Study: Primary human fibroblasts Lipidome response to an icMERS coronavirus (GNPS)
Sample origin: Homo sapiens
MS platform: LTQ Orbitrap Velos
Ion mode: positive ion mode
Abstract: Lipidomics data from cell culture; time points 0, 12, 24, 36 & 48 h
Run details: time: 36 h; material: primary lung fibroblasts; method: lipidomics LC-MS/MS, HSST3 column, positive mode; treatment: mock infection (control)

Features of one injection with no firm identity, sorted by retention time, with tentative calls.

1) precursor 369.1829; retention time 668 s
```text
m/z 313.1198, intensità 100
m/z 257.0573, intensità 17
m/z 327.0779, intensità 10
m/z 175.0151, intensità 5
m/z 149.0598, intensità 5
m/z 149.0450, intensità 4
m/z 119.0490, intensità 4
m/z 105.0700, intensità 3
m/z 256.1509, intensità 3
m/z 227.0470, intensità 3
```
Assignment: Peaks explained: 313.1198 C17H17N2O4+, 257.0573 C13H9N2O4+. Best ion formula, uncertain: C21H25N2O4+. Estimated probability 0.73.

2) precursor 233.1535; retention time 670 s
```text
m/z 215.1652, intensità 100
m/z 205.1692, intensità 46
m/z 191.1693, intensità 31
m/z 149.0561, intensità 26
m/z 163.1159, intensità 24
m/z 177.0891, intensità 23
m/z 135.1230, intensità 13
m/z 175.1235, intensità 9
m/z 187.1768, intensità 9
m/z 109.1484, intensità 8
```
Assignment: Composition C15H21O2+; not identified further. A better scan would help confirm this. Much of the strong signal is not assigned to this ion.

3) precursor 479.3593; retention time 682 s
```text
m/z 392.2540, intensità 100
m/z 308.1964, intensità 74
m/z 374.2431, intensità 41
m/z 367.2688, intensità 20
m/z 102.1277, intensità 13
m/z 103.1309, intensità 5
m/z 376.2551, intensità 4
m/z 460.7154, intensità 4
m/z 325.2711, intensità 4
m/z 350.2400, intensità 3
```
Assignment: Ranked ion formulas (unconfirmed): C26H47N4O4+ (score 0.09, explains 74%). Low-mass fragments fit 102.1277 C6H16N+.

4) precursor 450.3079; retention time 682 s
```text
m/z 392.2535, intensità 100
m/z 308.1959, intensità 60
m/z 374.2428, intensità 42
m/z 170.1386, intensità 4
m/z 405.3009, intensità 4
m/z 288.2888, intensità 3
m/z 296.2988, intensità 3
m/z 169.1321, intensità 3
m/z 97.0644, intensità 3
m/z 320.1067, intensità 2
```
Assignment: No confident match or formula.

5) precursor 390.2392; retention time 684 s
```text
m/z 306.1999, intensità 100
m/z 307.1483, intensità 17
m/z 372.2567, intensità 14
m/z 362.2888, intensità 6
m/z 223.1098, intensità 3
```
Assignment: Best ion formula, uncertain: C21H32N3O4+. A better scan would help confirm this. Much of the strong signal is not assigned to this ion.

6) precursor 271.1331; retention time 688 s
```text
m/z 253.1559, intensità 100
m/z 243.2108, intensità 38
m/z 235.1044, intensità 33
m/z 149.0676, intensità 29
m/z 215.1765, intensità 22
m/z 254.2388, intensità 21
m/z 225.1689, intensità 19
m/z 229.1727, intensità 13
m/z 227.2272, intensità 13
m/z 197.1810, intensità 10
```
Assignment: Best ion formula, uncertain: C17H19O3+. A better scan would help confirm this. Much of the strong signal is not assigned to this ion.

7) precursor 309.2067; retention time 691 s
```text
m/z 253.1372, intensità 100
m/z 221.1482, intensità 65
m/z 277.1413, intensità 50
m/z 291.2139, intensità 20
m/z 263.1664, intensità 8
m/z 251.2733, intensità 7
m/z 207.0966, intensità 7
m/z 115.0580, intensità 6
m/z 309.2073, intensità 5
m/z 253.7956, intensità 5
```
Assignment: Composition C18H29O4+; not identified further. A better scan would help confirm this. Much of the strong signal is not assigned to this ion.

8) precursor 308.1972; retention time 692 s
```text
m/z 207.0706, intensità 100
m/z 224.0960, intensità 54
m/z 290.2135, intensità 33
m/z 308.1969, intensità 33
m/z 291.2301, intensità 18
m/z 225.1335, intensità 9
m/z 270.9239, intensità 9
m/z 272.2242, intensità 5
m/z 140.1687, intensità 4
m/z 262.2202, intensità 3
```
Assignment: Composition C16H26N3O3+; not identified further. A better scan would help confirm this. Much of the strong signal is not assigned to this ion.

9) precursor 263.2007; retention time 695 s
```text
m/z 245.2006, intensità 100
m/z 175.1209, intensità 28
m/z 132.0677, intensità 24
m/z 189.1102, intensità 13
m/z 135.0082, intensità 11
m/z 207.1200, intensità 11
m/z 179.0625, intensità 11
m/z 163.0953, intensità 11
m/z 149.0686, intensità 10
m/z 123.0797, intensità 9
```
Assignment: Best ion formula, uncertain: C17H27O2+. A better scan would help confirm this. Much of the strong signal is not assigned to this ion.

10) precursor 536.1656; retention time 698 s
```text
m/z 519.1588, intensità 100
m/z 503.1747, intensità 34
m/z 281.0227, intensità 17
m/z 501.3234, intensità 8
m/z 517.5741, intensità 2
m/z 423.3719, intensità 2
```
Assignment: Likely siloxane background ion. A better scan would help confirm this. Estimated probability 0.93.

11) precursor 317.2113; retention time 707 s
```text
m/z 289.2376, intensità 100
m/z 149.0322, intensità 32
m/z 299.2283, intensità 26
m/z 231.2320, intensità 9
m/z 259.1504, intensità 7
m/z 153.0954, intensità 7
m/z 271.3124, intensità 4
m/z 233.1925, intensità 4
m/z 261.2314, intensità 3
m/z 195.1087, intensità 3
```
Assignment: Composition C20H29O3+; not identified further. A better scan would help confirm this. Much of the strong signal is not assigned to this ion.

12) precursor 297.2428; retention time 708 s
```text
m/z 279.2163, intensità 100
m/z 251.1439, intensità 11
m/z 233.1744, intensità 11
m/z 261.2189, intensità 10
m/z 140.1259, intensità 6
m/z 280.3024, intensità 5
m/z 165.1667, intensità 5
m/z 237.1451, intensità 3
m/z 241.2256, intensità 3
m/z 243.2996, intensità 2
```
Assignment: Composition C18H33O3+; not identified further. A better scan would help confirm this. Much of the strong signal is not assigned to this ion.

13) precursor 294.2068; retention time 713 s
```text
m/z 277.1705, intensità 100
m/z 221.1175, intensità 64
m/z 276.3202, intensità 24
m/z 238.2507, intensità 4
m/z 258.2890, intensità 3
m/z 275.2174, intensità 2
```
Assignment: Best ion formula, uncertain: C17H28NO3+. Much of the strong signal is not assigned to this ion.

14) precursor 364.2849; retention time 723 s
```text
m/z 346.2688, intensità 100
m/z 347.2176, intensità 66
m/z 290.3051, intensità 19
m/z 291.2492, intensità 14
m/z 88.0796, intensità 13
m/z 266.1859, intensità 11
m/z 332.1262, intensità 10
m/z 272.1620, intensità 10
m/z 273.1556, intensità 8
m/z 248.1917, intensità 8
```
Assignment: Composition C22H38NO3+; not identified further. Much of the strong signal is not assigned to this ion.

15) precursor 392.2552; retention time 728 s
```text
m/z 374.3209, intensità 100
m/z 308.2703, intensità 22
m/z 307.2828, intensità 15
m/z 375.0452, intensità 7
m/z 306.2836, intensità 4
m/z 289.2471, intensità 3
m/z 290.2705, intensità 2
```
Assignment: Composition C21H34N3O4+; not identified further. A better scan would help confirm this. Much of the strong signal is not assigned to this ion.

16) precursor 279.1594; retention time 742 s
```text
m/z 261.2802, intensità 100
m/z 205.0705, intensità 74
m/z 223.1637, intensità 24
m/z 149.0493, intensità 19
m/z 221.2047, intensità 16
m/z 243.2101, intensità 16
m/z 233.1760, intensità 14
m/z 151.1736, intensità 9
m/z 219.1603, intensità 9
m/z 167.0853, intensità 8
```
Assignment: Composition C16H23O4+; not identified further. A better scan would help confirm this. Much of the strong signal is not assigned to this ion.

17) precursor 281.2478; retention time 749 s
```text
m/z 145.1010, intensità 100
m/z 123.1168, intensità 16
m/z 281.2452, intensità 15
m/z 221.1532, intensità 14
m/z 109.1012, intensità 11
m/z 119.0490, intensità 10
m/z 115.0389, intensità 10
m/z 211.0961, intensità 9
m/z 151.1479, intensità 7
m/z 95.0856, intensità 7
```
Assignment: Fragment formulas: 145.1010 C11H13+, 123.1168 C9H15+. C18H33O2+; most likely C18H32O2 as [M+H]+. No structure assigned. Estimated probability 0.74.

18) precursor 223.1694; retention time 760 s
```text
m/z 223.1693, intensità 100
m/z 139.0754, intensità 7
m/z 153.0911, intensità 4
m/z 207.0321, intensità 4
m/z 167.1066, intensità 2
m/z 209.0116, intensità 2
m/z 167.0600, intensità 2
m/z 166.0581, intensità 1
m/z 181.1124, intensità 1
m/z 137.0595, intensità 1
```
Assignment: Likely siloxane background ion. Estimated probability 0.95.

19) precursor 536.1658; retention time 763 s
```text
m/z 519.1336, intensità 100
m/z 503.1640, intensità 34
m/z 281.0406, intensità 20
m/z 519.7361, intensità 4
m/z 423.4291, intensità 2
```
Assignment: Likely siloxane background ion. A better scan would help confirm this. Estimated probability 0.93.

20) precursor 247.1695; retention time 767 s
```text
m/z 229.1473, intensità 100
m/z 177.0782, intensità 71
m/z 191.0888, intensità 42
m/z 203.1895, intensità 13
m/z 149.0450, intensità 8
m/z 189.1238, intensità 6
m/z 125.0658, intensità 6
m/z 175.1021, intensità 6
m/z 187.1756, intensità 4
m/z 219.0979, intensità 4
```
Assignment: Composition C16H23O2+; not identified further. A better scan would help confirm this. Much of the strong signal is not assigned to this ion.

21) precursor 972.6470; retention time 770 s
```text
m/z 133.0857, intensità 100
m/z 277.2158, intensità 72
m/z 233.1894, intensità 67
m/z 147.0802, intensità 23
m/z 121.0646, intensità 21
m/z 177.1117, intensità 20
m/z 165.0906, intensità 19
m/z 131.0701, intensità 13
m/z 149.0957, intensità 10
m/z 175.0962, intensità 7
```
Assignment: Fragment formulas: 277.2158 C18H29O2+, 133.0857 C6H13O3+. C48H94NO18+; most likely C48H90O18 as [M+NH4]+. No structure assigned. Estimated probability 0.71.
Possible structures for C48H90O18 [M+NH4]+ (probability): CC(C)(C)CC(C)(C)c1ccc(OCCOCCOCCOCCOCCOCCOCCOCCOCCOCCOCCOCCOCCOCCOCCOCCOCCO)cc1, p=20% | CCCCCCCCc1ccc(OCCOCCOCCOCCOCCOCCOCCOCCOCCOCCOCCOCCOCCOCCOCCOCCOCCO)cc1, p=18% | other, p=62%

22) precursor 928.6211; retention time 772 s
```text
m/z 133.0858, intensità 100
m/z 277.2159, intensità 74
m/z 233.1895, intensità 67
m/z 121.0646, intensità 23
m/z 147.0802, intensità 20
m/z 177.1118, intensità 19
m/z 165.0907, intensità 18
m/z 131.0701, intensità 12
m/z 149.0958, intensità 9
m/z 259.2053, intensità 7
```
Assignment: Peaks explained: 277.2159 C18H29O2+, 233.1895 C16H25O+, 177.1118 C8H17O4+, 147.0802 C10H11O+, 133.0858 C6H13O3+, 121.0646 C8H9O+. Tentatively CCCCCCCCc1ccc(OCCOCCOCCOCCOCCOCCOCCOCCOCCOCCOCCOCCOCCOCCOCCOCCO)cc1 or a related isomer (C46H86O17, [M+NH4]+). Estimated probability 0.50.
Possible structures for C46H86O17 [M+NH4]+ (probability): CC(C)(C)CC(C)(C)c1ccc(OCCOCCOCCOCCOCCOCCOCCOCCOCCOCCOCCOCCOCCOCCOCCOCCO)cc1, p=27% | CCCCCCCCc1ccc(OCCOCCOCCOCCOCCOCCOCCOCCOCCOCCOCCOCCOCCOCCOCCOCCO)cc1, p=13% | other, p=60%

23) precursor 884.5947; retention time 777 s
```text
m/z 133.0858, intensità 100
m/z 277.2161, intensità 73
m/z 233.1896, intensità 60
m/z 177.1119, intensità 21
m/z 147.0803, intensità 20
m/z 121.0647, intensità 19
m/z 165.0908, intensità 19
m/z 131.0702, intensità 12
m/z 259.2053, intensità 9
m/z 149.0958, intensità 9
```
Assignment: Fragment formulas: 277.2161 C18H29O2+, 233.1896 C16H25O+, 177.1119 C8H17O4+, 133.0858 C6H13O3+. C44H86NO16+; most likely C44H82O16 as [M+NH4]+. No structure assigned. Estimated probability 0.72.
Possible structures for C44H82O16 [M+NH4]+ (probability): CC(C)(C)CC(C)(C)c1ccc(OCCOCCOCCOCCOCCOCCOCCOCCOCCOCCOCCOCCOCCOCCOCCO)cc1, p=24% | CCCCCCCCc1ccc(OCCOCCOCCOCCOCCOCCOCCOCCOCCOCCOCCOCCOCCOCCOCCO)cc1, p=12% | other, p=64%

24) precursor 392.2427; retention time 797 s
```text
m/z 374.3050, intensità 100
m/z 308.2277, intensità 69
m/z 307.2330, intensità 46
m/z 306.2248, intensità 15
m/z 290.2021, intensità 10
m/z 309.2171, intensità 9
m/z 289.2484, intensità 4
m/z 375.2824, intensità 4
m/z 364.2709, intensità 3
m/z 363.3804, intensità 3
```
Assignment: Best ion formula, uncertain: C22H34NO5+. A better scan would help confirm this. Much of the strong signal is not assigned to this ion.

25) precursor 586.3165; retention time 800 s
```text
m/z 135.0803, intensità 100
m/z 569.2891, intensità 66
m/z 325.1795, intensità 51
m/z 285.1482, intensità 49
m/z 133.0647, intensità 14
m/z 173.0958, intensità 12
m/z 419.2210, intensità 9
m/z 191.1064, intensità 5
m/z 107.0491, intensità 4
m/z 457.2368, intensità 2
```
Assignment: Assigned ions: 569.2891 C36H41O6+, 325.1795 C21H25O3+, 285.1482 C18H21O3+, 135.0803 C9H11O+. Tentatively CC(C)(c1ccc(O)cc1)c1ccc(OCC(O)COc2ccc(C(C)(C)c3ccc(OCC4CO4)cc3)cc2)cc1 or a related isomer (C36H40O6, [M+NH4]+). Class: Benzene and substituted derivatives. Estimated probability 0.50.
Possible structures for C36H40O6 [M+NH4]+ (probability): CC(C)(c1ccc(O)cc1)c1ccc(OCC(O)COc2ccc(C(C)(C)c3ccc(OCC4CO4)cc3)cc2)cc1, p=22% | CC1(C)c2ccc(cc2)OCC(O)COc2ccc(cc2)C(C)(C)c2ccc(cc2)OCC(O)COc2ccc1cc2, p=22% | other, p=56%

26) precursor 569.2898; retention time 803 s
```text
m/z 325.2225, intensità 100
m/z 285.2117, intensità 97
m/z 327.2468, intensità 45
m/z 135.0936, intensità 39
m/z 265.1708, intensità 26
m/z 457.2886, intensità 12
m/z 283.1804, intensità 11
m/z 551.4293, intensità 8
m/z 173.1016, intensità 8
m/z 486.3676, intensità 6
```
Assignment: Best ion formula, uncertain: C36H41O6+. A better scan would help confirm this. Much of the strong signal is not assigned to this ion.

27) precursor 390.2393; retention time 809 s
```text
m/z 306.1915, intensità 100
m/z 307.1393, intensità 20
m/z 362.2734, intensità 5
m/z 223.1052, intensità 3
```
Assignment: Ranked ion formulas (unconfirmed): C21H32N3O4+ (score 0.15, explains 57%).

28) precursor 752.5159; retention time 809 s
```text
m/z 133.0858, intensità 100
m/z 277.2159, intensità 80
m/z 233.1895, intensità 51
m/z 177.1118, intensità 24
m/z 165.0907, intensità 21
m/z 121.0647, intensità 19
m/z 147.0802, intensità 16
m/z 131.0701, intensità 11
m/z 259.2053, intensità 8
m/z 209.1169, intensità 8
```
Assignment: Main product ions: 277.2159 C18H29O2+, 133.0858 C6H13O3+. Tentatively CC(C)(C)CC(C)(C)c1ccc(OCCOCCOCCOCCOCCOCCOCCOCCOCCOCCOCCOCCO)cc1 or a related isomer (C38H70O13, [M+NH4]+). Estimated probability 0.51.
Possible structures for C38H70O13 [M+NH4]+ (probability): CC(C)(C)CC(C)(C)c1ccc(OCCOCCOCCOCCOCCOCCOCCOCCOCCOCCOCCOCCO)cc1, p=25% | CCCCCCCCc1ccc(OCCOCCOCCOCCOCCOCCOCCOCCOCCOCCOCCOCCO)cc1, p=17% | other, p=58%

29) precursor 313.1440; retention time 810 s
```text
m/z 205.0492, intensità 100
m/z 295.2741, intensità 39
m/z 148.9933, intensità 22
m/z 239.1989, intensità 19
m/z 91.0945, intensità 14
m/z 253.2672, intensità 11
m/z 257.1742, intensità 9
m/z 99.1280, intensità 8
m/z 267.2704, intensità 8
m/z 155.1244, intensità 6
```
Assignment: Best ion formula, uncertain: C19H21O4+.

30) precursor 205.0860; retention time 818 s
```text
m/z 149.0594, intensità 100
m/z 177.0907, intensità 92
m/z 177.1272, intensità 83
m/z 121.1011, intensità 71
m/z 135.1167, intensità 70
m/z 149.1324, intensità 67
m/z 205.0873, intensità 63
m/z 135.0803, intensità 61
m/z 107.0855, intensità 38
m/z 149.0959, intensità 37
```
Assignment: Best ion formula, uncertain: C12H13O3+. A better scan would help confirm this. Estimated probability 0.69.

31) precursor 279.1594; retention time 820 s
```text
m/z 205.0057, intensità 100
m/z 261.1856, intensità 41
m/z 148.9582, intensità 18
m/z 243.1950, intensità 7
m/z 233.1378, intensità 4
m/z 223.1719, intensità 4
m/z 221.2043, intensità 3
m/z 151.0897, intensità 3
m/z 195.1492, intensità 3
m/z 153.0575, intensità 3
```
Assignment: Composition C16H23O4+; not identified further. A better scan would help confirm this. Much of the strong signal is not assigned to this ion.

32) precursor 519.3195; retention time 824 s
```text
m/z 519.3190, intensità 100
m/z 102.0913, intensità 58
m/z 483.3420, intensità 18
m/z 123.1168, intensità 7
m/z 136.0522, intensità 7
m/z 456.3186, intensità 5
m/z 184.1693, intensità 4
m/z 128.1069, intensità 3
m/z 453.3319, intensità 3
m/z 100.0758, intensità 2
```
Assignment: Mass differences fit HCl to 483.3420. Low-mass fragments fit 123.1168 C9H15+.

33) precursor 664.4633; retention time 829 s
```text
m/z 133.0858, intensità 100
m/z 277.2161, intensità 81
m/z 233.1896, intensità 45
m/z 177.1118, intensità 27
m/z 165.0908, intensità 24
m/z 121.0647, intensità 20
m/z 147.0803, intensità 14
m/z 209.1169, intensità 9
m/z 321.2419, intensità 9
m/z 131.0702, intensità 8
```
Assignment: Fragment formulas: 277.2161 C18H29O2+, 233.1896 C16H25O+, 177.1118 C8H17O4+, 165.0908 C10H13O2+, 133.0858 C6H13O3+, 121.0647 C8H9O+. Tentatively Oxtoxynol-10, CC(C)(C)CC(C)(C)c1ccc(OCCOCCOCCOCCOCCOCCOCCOCCOCCOCCO)cc1 or a related isomer (C34H62O11, [M+NH4]+). Class: Benzene and substituted derivatives. Estimated probability 0.51.
Possible structures for C34H62O11 [M+NH4]+ (probability): Oxtoxynol-10, CC(C)(C)CC(C)(C)c1ccc(OCCOCCOCCOCCOCCOCCOCCOCCOCCOCCO)cc1, p=29% | CCCCCCCCc1ccc(OCCOCCOCCOCCOCCOCCOCCOCCOCCOCCO)cc1, p=9% | CCCCCC(C)(C)c1ccc(OCCOCCOCCOCCOCCOCCOCCOCCOCCOCCO)cc1, p=3% | other, p=59%

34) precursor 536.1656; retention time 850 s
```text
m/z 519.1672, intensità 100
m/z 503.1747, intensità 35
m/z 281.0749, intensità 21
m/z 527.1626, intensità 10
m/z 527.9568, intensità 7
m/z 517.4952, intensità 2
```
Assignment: Likely siloxane background ion. A better scan would help confirm this. Estimated probability 0.93.
